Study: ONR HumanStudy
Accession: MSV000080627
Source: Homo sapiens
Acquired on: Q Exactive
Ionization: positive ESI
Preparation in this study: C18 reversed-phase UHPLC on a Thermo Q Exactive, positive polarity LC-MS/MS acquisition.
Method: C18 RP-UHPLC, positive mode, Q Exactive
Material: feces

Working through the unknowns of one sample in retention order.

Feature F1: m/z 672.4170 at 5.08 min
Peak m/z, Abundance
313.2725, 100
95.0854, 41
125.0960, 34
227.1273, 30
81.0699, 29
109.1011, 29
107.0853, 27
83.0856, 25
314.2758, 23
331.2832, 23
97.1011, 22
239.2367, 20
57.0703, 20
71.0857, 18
Ion formula probably C31H62NO14+.

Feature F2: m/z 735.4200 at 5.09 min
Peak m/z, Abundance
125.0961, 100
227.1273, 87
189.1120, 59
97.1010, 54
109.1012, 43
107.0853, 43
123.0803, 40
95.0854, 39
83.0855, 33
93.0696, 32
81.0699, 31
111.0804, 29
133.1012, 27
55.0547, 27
Low-mass fragments fit 109.1012 C8H13+, 107.0853 C8H11+, 97.1010 C7H13+, 95.0854 C7H11+, 83.0855 C6H11+.

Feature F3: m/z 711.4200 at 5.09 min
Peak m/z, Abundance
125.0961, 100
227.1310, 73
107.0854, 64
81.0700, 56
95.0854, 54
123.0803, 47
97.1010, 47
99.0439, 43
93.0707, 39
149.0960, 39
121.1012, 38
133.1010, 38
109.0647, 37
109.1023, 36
Low-mass fragments fit 107.0854 C8H11+, 97.1010 C7H13+, 95.0854 C7H11+, 93.0707 C7H9+, 81.0700 C6H9+.

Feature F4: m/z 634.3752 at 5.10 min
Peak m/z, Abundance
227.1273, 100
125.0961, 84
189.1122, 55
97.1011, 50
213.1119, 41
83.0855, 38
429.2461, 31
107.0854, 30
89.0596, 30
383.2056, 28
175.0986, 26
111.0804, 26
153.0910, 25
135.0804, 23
Ion formula probably C31H56NO12+. (p = 0.88)

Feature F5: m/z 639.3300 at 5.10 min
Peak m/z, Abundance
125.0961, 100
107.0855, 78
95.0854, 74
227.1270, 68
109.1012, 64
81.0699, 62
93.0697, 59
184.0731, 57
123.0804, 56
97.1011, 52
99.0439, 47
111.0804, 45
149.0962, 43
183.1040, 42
Low-mass fragments fit 109.1012 C8H13+, 107.0855 C8H11+, 95.0854 C7H11+, 93.0697 C7H9+, 81.0699 C6H9+.

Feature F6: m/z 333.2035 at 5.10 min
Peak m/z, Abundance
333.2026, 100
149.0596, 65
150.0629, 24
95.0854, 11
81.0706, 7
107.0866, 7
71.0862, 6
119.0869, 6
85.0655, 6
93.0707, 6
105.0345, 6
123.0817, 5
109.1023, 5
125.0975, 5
Likely formula C20H28O4 ([M+H]+, ion C20H29O4+). A better scan would help confirm this. (p = 0.80)

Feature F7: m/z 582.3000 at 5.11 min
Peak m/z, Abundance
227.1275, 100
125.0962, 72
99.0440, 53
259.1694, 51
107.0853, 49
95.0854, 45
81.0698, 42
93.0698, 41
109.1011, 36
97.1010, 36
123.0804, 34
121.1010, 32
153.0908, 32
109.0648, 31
Low-mass fragments fit 109.1011 C8H13+, 107.0853 C8H11+, 95.0854 C7H11+, 93.0698 C7H9+, 81.0698 C6H9+.

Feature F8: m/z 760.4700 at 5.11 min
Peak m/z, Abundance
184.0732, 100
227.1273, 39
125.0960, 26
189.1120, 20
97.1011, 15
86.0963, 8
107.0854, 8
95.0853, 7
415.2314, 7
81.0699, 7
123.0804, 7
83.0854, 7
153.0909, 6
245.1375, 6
Low-mass fragments fit 107.0854 C8H11+, 97.1011 C7H13+, 95.0853 C7H11+, 86.0963 C5H12N+, 81.0699 C6H9+.

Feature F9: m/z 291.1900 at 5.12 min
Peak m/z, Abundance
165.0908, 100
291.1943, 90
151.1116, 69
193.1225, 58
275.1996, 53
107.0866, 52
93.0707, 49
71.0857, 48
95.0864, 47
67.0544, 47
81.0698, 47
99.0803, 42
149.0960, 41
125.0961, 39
Ranked ion formulas (unconfirmed): C13H27N2O5+ (score 0.22, explains 90%). Low-mass fragments fit 107.0866 C8H11+, 95.0864 C7H11+, 93.0707 C7H9+, 71.0857 C5H11+, 67.0544 C5H7+.

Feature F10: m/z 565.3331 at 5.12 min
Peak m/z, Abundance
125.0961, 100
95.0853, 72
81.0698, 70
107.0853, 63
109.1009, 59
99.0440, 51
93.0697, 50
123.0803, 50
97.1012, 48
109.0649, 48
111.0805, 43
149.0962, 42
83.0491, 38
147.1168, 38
Low-mass fragments fit 109.1009 C8H13+, 107.0853 C8H11+, 95.0853 C7H11+, 93.0697 C7H9+, 81.0698 C6H9+.

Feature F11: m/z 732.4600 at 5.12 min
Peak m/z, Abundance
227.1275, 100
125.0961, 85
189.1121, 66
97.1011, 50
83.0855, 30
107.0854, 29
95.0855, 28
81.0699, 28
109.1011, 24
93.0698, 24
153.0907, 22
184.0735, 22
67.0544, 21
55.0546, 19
Ranked ion formulas (unconfirmed): C41H67NO8P+ (score 0.29, explains 100%). Low-mass fragments fit 107.0854 C8H11+, 97.1011 C7H13+, 95.0855 C7H11+, 83.0855 C6H11+, 81.0699 C6H9+.

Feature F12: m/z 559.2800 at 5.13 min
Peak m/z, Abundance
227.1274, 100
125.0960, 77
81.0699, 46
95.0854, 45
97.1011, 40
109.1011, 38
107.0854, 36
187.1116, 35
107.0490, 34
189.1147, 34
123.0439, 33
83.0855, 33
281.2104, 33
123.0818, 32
Ranked ion formulas (unconfirmed): C21H43N4O13+ (score 0.11, explains 91%). Low-mass fragments fit 109.1011 C8H13+, 107.0854 C8H11+, 97.1011 C7H13+, 95.0854 C7H11+, 81.0699 C6H9+.

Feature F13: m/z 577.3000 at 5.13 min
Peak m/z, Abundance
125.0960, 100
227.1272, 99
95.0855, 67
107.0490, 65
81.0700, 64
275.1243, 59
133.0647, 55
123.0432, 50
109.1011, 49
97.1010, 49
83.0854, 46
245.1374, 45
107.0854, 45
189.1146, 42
Low-mass fragments fit 109.1011 C8H13+, 97.1010 C7H13+, 95.0855 C7H11+, 83.0854 C6H11+, 81.0700 C6H9+.

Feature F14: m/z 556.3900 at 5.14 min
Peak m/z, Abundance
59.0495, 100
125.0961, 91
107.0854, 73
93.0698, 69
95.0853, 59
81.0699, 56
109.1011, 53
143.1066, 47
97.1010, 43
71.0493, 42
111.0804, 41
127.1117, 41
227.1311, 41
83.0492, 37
Low-mass fragments fit 107.0854 C8H11+, 95.0853 C7H11+, 93.0698 C7H9+, 81.0699 C6H9+, 59.0495 C3H7O+.

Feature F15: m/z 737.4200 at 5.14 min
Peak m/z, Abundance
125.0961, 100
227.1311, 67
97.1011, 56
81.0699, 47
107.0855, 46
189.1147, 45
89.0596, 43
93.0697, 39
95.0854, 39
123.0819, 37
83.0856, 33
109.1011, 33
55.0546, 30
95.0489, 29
Low-mass fragments fit 107.0855 C8H11+, 97.1011 C7H13+, 93.0697 C7H9+, 89.0596 C4H9O2+, 81.0699 C6H9+. Possible markers: 89.0596 (polyethylene glycol unit).

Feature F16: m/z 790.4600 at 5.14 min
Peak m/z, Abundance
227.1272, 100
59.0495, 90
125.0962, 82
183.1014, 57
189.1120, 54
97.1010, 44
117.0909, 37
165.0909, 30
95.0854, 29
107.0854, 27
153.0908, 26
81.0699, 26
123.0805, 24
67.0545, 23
Low-mass fragments fit 107.0854 C8H11+, 97.1010 C7H13+, 95.0854 C7H11+, 81.0699 C6H9+, 59.0495 C3H7O+.

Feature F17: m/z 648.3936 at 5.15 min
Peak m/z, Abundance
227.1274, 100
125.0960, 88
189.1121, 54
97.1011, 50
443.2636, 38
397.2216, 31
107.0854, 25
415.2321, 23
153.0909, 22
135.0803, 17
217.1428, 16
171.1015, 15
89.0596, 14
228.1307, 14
Likely formula C32H54O12 ([M+NH4]+, ion C32H58NO12+). A better scan would help confirm this. (p = 0.83)

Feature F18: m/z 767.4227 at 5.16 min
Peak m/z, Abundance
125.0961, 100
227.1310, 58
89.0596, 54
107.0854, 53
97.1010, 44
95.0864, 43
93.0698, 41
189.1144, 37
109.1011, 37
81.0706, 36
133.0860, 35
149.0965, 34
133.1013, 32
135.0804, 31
Ion formula probably C38H64NaO14+. Another ion of the same compound would help confirm this. (p = 0.68)

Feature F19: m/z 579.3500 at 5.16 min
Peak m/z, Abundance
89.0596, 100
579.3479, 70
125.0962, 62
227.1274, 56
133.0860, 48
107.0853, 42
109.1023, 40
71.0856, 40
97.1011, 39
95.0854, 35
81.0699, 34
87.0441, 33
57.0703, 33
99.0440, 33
Ranked ion formulas (unconfirmed): C32H51O9+ (score 0.21, explains 100%). Low-mass fragments fit 109.1023 C8H13+, 107.0853 C8H11+, 97.1011 C7H13+, 89.0596 C4H9O2+, 71.0856 C5H11+. Possible markers: 89.0596 (polyethylene glycol unit).

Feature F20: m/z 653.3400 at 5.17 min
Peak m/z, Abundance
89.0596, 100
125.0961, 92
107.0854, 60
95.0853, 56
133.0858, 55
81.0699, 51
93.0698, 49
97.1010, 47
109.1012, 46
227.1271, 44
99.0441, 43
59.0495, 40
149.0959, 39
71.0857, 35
Low-mass fragments fit 107.0854 C8H11+, 95.0853 C7H11+, 93.0698 C7H9+, 89.0596 C4H9O2+, 81.0699 C6H9+. Possible markers: 89.0596 (polyethylene glycol unit).

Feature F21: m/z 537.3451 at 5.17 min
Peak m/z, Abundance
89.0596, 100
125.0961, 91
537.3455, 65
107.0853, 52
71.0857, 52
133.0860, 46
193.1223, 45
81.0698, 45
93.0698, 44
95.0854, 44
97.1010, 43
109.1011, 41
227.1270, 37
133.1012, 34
Ion formula probably C30H49O8+. A better scan would help confirm this. (p = 0.88)

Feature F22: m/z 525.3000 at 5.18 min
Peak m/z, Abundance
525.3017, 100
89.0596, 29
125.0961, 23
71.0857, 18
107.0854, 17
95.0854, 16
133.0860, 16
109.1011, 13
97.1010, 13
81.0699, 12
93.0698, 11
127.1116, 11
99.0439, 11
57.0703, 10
Low-mass fragments fit 109.1011 C8H13+, 107.0854 C8H11+, 95.0854 C7H11+, 89.0596 C4H9O2+, 71.0857 C5H11+. Possible markers: 89.0596 (polyethylene glycol unit).

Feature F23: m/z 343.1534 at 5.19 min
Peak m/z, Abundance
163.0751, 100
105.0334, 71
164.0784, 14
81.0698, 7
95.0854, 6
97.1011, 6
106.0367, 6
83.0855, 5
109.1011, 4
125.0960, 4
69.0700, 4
[M+H]+ of C20H22O5; best candidate, uncertain: Di(propylene glycol) dibenzoate, CC(COCC(C)OC(=O)c1ccccc1)OC(=O)c1ccccc1. Class: Benzene and substituted derivatives. (p = 0.59).
Possible structures for C20H22O5 [M+H]+ (probability): Di(propylene glycol) dibenzoate, CC(COCC(C)OC(=O)c1ccccc1)OC(=O)c1ccccc1, p=0.59; 2-(2-benzoyloxypropoxy)propyl benzoate, CC(COC(=O)c1ccccc1)OCC(C)OC(=O)c1ccccc1, p=0.11; 3-(3-benzoyloxypropoxy)propyl benzoate, O=C(OCCCOCCCOC(=O)c1ccccc1)c1ccccc1, p=0.10; 2-(1-benzoyloxypropan-2-yloxy)propyl benzoate, CC(COC(=O)c1ccccc1)OC(C)COC(=O)c1ccccc1, p=0.09; not listed, p=0.11

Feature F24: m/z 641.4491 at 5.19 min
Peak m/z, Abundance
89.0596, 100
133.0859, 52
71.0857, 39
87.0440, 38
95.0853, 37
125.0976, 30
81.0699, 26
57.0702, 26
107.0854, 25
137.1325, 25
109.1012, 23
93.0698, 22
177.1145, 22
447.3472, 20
Low-mass fragments fit 95.0853 C7H11+, 89.0596 C4H9O2+, 87.0440 C4H7O2+, 81.0699 C6H9+, 71.0857 C5H11+. Possible markers: 89.0596 (polyethylene glycol unit).

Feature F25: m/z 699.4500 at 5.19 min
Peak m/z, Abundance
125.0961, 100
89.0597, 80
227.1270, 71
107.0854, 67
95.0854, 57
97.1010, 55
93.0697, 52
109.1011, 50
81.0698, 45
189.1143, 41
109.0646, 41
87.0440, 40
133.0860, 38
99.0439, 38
Low-mass fragments fit 107.0854 C8H11+, 97.1010 C7H13+, 95.0854 C7H11+, 93.0697 C7H9+, 89.0597 C4H9O2+. Possible markers: 89.0597 (polyethylene glycol unit).

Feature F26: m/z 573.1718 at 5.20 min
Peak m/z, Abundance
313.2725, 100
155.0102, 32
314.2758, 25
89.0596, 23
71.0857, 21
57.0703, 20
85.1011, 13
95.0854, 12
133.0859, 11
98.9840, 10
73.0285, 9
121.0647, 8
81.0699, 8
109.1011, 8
Likely formula C30H30O10 ([M+Na]+, ion C30H30NaO10+). Another ion of the same compound would help confirm this. (p = 0.79)

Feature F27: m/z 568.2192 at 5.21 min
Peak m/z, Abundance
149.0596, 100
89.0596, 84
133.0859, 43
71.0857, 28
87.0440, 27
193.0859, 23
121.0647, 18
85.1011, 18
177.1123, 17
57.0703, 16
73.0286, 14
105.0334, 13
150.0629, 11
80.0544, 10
Likely formula C30H30O10 ([M+NH4]+, ion C30H34NO10+). A better scan would help confirm this. (p = 0.84).
Possible structures for C30H30O10 [M+NH4]+ (probability): O=C(OCCOCCOC(=O)c1ccccc1C(=O)OCCOCCOC(=O)c1ccccc1)c1ccccc1 (in silico), p=0.15; not listed, p=0.85

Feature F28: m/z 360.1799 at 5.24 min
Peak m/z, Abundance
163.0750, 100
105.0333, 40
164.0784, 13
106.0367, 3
[M+NH4]+ of C20H22O5; best candidate, uncertain: Di(propylene glycol) dibenzoate, CC(COCC(C)OC(=O)c1ccccc1)OC(=O)c1ccccc1. Class: Benzene and substituted derivatives. (p = 0.63).
Possible structures for C20H22O5 [M+NH4]+ (probability): Di(propylene glycol) dibenzoate, CC(COCC(C)OC(=O)c1ccccc1)OC(=O)c1ccccc1, p=0.63; 2-(2-benzoyloxypropoxy)propyl benzoate, CC(COC(=O)c1ccccc1)OCC(C)OC(=O)c1ccccc1, p=0.14; 2-(1-benzoyloxypropan-2-yloxy)propyl benzoate, CC(COC(=O)c1ccccc1)OC(C)COC(=O)c1ccccc1, p=0.06; 3-(3-benzoyloxypropoxy)propyl benzoate, O=C(OCCCOCCCOC(=O)c1ccccc1)c1ccccc1, p=0.04; not listed, p=0.13

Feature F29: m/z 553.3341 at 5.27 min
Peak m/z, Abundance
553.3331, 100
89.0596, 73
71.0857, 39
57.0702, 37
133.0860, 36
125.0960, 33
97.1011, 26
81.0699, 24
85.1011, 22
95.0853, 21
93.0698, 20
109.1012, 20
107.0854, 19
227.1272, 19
Ion formula probably C28H50NaO9+.
